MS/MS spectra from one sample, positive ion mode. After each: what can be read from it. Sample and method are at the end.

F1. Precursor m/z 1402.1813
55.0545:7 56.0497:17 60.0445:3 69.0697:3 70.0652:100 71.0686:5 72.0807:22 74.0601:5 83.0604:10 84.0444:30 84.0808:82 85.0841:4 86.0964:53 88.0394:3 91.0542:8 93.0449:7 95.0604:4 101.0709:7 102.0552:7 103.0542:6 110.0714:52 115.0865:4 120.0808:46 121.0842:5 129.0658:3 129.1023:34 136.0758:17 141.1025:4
Fragments with one fitting formula: 110.0714 C5H8N3+, 86.0964 C5H12N+, 84.0808 C5H10N+, 84.0444 C4H6NO+, 70.0652 C4H8N+. Often a marker: 110.0714 (histidine immonium), 86.0964 (leucine or isoleucine immonium), 84.0808 (lysine or pipecolate immonium); isomers are possible. No confident formula. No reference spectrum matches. tR 291 s.

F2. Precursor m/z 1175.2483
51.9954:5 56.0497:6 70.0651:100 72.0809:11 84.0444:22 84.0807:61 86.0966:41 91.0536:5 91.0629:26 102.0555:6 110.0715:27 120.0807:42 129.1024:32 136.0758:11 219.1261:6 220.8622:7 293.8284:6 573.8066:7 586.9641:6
Fragments with one fitting formula: 110.0715 C5H8N3+, 86.0966 C5H12N+, 84.0807 C5H10N+, 84.0444 C4H6NO+, 70.0651 C4H8N+. Often a marker: 110.0715 (histidine immonium), 86.0966 (leucine or isoleucine immonium), 84.0807 (lysine or pipecolate immonium); isomers are possible. No confident formula. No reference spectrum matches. tR 290 s.

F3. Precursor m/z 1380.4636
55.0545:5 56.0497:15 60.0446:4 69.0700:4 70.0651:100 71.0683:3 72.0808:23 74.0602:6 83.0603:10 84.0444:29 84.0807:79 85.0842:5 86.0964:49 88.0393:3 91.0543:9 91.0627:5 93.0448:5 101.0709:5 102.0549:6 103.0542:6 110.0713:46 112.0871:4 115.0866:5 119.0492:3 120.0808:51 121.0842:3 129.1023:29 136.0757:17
Fragments with one fitting formula: 110.0713 C5H8N3+, 86.0964 C5H12N+, 84.0807 C5H10N+, 84.0444 C4H6NO+, 70.0651 C4H8N+. Often a marker: 110.0713 (histidine immonium), 86.0964 (leucine or isoleucine immonium), 84.0807 (lysine or pipecolate immonium); isomers are possible. No confident formula. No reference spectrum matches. tR 291 s.

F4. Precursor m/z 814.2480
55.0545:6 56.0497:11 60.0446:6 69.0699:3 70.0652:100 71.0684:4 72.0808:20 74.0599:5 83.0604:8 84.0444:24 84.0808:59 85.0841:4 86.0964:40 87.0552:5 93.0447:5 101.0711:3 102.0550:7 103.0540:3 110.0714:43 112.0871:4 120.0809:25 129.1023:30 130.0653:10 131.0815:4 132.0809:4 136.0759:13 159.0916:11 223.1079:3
Fragments with one fitting formula: 110.0714 C5H8N3+, 86.0964 C5H12N+, 84.0808 C5H10N+, 84.0444 C4H6NO+, 70.0652 C4H8N+. Often a marker: 110.0714 (histidine immonium), 86.0964 (leucine or isoleucine immonium), 84.0808 (lysine or pipecolate immonium); isomers are possible. No confident formula. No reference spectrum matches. tR 290 s.

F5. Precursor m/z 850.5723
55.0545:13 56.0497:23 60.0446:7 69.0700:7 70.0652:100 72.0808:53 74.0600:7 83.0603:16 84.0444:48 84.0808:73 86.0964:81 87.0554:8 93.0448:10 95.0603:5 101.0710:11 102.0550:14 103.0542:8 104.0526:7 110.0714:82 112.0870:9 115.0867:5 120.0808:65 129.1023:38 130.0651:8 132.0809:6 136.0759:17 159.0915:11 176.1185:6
Fragments with one fitting formula: 110.0714 C5H8N3+, 86.0964 C5H12N+, 84.0808 C5H10N+, 72.0808 C4H10N+, 70.0652 C4H8N+. Often a marker: 110.0714 (histidine immonium), 86.0964 (leucine or isoleucine immonium), 84.0808 (lysine or pipecolate immonium); isomers are possible. No confident formula. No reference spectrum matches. tR 288 s.

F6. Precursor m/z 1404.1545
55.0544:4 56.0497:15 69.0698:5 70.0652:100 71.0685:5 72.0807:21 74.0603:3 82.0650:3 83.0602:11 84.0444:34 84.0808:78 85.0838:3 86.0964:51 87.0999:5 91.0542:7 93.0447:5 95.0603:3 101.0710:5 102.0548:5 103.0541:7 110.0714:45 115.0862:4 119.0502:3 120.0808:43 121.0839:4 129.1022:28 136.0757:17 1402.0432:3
Fragments with one fitting formula: 110.0714 C5H8N3+, 86.0964 C5H12N+, 84.0808 C5H10N+, 84.0444 C4H6NO+, 70.0652 C4H8N+. Often a marker: 110.0714 (histidine immonium), 86.0964 (leucine or isoleucine immonium), 84.0808 (lysine or pipecolate immonium); isomers are possible. No confident formula. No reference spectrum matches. tR 292 s.

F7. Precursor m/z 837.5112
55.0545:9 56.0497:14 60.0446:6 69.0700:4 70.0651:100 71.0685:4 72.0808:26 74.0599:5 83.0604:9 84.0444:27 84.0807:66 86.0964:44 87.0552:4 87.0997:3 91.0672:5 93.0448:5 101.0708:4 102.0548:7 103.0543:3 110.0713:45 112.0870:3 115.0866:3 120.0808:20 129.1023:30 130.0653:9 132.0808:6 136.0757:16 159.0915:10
Fragments with one fitting formula: 110.0713 C5H8N3+, 86.0964 C5H12N+, 84.0807 C5H10N+, 84.0444 C4H6NO+, 70.0651 C4H8N+. Often a marker: 110.0713 (histidine immonium), 86.0964 (leucine or isoleucine immonium), 84.0807 (lysine or pipecolate immonium); isomers are possible. No confident formula. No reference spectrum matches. tR 289 s.

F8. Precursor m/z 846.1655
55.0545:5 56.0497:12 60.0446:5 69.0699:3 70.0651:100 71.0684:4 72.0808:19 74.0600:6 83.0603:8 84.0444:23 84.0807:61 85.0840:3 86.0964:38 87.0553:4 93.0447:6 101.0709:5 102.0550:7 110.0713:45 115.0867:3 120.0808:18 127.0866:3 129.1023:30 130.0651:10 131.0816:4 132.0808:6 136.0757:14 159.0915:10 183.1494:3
Fragments with one fitting formula: 110.0713 C5H8N3+, 86.0964 C5H12N+, 84.0807 C5H10N+, 84.0444 C4H6NO+, 70.0651 C4H8N+. Often a marker: 110.0713 (histidine immonium), 86.0964 (leucine or isoleucine immonium), 84.0807 (lysine or pipecolate immonium); isomers are possible. No confident formula. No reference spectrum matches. tR 289 s.

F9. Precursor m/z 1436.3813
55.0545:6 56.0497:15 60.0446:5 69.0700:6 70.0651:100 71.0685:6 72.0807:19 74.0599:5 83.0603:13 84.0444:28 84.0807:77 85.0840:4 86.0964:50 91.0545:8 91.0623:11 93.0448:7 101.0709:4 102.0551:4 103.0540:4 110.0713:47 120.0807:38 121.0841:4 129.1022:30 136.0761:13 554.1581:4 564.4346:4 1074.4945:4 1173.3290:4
Fragments with one fitting formula: 110.0713 C5H8N3+, 86.0964 C5H12N+, 84.0807 C5H10N+, 84.0444 C4H6NO+, 70.0651 C4H8N+. Often a marker: 110.0713 (histidine immonium), 86.0964 (leucine or isoleucine immonium), 84.0807 (lysine or pipecolate immonium); isomers are possible. No confident formula. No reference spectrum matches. tR 291 s.

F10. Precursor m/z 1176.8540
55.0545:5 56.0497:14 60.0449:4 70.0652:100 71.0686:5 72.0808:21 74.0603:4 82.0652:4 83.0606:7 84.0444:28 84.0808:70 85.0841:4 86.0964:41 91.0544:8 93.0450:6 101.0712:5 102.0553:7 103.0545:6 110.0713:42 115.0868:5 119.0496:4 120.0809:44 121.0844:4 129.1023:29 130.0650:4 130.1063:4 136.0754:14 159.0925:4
Fragments with one fitting formula: 110.0713 C5H8N3+, 86.0964 C5H12N+, 84.0808 C5H10N+, 84.0444 C4H6NO+, 70.0652 C4H8N+. Often a marker: 110.0713 (histidine immonium), 86.0964 (leucine or isoleucine immonium), 84.0808 (lysine or pipecolate immonium); isomers are possible. No confident formula. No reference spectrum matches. tR 290 s.

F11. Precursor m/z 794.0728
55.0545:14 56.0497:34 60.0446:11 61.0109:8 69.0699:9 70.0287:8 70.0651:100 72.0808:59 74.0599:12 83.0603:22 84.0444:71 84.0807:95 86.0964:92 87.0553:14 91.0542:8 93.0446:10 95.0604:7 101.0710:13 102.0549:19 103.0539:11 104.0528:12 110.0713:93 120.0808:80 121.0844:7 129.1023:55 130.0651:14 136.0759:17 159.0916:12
Fragments with one fitting formula: 110.0713 C5H8N3+, 86.0964 C5H12N+, 84.0807 C5H10N+, 84.0444 C4H6NO+, 70.0651 C4H8N+. Often a marker: 110.0713 (histidine immonium), 86.0964 (leucine or isoleucine immonium), 84.0807 (lysine or pipecolate immonium); isomers are possible. No confident formula. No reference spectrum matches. tR 289 s.

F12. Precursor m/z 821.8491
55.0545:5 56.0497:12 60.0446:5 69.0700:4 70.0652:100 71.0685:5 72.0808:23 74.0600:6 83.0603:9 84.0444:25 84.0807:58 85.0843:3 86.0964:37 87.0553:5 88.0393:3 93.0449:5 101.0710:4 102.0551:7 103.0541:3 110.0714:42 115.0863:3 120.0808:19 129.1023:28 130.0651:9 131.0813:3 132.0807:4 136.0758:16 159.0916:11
Fragments with one fitting formula: 110.0714 C5H8N3+, 86.0964 C5H12N+, 84.0807 C5H10N+, 84.0444 C4H6NO+, 70.0652 C4H8N+. Often a marker: 110.0714 (histidine immonium), 86.0964 (leucine or isoleucine immonium), 84.0807 (lysine or pipecolate immonium); isomers are possible. No confident formula. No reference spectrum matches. tR 289 s.

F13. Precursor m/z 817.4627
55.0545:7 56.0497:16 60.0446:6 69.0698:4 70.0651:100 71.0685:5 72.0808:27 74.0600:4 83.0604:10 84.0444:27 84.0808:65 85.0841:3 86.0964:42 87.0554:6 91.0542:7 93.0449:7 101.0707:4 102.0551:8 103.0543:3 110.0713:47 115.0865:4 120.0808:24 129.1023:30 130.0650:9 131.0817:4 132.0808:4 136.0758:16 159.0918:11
Fragments with one fitting formula: 110.0713 C5H8N3+, 86.0964 C5H12N+, 84.0808 C5H10N+, 72.0808 C4H10N+, 70.0651 C4H8N+. Often a marker: 110.0713 (histidine immonium), 86.0964 (leucine or isoleucine immonium), 84.0808 (lysine or pipecolate immonium); isomers are possible. No confident formula. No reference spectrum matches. tR 289 s.

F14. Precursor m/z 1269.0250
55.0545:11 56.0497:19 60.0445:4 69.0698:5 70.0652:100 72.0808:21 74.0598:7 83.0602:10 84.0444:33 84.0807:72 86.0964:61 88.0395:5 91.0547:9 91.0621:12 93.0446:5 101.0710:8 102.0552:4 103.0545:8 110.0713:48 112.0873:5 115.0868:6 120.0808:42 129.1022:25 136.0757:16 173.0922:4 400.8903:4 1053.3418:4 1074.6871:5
Fragments with one fitting formula: 110.0713 C5H8N3+, 86.0964 C5H12N+, 84.0807 C5H10N+, 84.0444 C4H6NO+, 70.0652 C4H8N+. Often a marker: 110.0713 (histidine immonium), 86.0964 (leucine or isoleucine immonium), 84.0807 (lysine or pipecolate immonium); isomers are possible. No confident formula. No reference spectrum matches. tR 292 s.

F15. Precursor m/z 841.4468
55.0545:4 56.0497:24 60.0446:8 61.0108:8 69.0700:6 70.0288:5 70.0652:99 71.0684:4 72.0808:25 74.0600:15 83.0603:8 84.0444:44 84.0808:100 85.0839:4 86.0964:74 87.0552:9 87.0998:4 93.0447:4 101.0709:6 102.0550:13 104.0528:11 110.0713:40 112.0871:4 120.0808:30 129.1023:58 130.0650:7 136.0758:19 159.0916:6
Fragments with one fitting formula: 110.0713 C5H8N3+, 86.0964 C5H12N+, 84.0808 C5H10N+, 84.0444 C4H6NO+, 70.0652 C4H8N+. Often a marker: 110.0713 (histidine immonium), 86.0964 (leucine or isoleucine immonium), 84.0808 (lysine or pipecolate immonium); isomers are possible. No confident formula. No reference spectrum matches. tR 289 s.

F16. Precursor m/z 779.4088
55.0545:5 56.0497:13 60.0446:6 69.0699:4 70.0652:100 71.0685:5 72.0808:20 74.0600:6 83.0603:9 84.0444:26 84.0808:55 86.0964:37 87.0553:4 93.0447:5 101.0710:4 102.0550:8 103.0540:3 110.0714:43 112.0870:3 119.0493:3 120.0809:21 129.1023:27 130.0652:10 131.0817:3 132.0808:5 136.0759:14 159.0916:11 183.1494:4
Fragments with one fitting formula: 110.0714 C5H8N3+, 86.0964 C5H12N+, 84.0808 C5H10N+, 84.0444 C4H6NO+, 70.0652 C4H8N+. Often a marker: 110.0714 (histidine immonium), 86.0964 (leucine or isoleucine immonium), 84.0808 (lysine or pipecolate immonium); isomers are possible. No confident formula. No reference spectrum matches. tR 289 s.

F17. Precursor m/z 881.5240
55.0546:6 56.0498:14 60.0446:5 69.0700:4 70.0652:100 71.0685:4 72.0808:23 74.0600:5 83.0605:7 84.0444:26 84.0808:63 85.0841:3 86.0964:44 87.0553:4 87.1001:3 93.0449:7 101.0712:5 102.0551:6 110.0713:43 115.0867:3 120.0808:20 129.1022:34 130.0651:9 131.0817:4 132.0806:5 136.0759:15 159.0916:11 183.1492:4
Fragments with one fitting formula: 110.0713 C5H8N3+, 86.0964 C5H12N+, 84.0808 C5H10N+, 84.0444 C4H6NO+, 70.0652 C4H8N+. Often a marker: 110.0713 (histidine immonium), 86.0964 (leucine or isoleucine immonium), 84.0808 (lysine or pipecolate immonium); isomers are possible. No confident formula. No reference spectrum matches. tR 290 s.

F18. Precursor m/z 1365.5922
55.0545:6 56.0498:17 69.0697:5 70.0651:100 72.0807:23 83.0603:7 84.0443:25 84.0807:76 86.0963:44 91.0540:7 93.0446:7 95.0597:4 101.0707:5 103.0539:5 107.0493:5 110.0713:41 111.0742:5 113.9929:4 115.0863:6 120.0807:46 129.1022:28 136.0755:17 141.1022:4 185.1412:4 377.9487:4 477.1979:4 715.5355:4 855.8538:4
Fragments with one fitting formula: 110.0713 C5H8N3+, 86.0963 C5H12N+, 84.0807 C5H10N+, 84.0443 C4H6NO+, 70.0651 C4H8N+. Often a marker: 110.0713 (histidine immonium), 86.0963 (leucine or isoleucine immonium), 84.0807 (lysine or pipecolate immonium); isomers are possible. No confident formula. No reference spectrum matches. tR 292 s.

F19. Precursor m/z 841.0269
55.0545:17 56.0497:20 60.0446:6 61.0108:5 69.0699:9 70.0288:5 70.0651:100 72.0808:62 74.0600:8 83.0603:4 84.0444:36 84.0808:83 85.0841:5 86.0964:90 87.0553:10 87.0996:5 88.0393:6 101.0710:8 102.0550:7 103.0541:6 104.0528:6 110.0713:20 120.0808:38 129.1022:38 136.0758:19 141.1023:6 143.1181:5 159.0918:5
Fragments with one fitting formula: 86.0964 C5H12N+, 84.0808 C5H10N+, 84.0444 C4H6NO+, 72.0808 C4H10N+, 70.0651 C4H8N+. Often a marker: 86.0964 (leucine or isoleucine immonium), 84.0808 (lysine or pipecolate immonium), 84.0444 (glutamate or glutamine fragment); isomers are possible. No confident formula. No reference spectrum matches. tR 293 s.

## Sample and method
Sample origin: Mus musculus
Acquired on: Q Exactive
Extract: 70% methanol
Material: liver
Study: BAAT knockout mouse metabolome
